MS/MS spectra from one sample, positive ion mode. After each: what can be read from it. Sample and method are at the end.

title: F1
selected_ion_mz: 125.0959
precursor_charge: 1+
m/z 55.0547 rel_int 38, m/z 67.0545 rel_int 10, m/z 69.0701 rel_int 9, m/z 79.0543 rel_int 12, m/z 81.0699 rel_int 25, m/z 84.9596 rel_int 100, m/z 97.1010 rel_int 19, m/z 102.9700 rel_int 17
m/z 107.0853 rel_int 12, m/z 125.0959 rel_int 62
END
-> C8H13O+; most likely C8H12O as [M+H]+. No structure assigned. Retention 195 s.

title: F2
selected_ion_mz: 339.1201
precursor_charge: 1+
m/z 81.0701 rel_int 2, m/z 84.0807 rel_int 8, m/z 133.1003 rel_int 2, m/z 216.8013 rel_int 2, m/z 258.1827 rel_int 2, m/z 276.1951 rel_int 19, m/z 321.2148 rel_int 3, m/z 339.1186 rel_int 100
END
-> Small ions: 133.1003 C10H13+, 84.0807 C5H10N+, 81.0701 C6H9+. Possible markers: 84.0807 (lysine or pipecolate immonium). Retention 197 s.

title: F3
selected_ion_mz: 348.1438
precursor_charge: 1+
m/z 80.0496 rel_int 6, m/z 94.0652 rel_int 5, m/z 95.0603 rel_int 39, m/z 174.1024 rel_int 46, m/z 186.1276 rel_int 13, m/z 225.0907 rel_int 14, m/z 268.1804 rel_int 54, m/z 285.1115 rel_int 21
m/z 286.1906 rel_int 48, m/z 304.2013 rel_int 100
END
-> Ion formula C18H22NO6+; adduct and structure open. This scan alone may not settle the call. Some main peaks are unassigned, so the spectrum may be mixed. Retention 197 s.

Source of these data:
Species: Mus musculus
Mass spectrometer: Q Exactive
Strain: C57BL/6N
Sleep: sleep deprivation
Time: necropsy
Method: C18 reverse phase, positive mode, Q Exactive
Treatment: MV
Latitude and longitude as deposited: 42.06 N, 87.67 W
Material: stool
Extract: methanol-water (1:1)
Dataset: ONR Primary - Stool
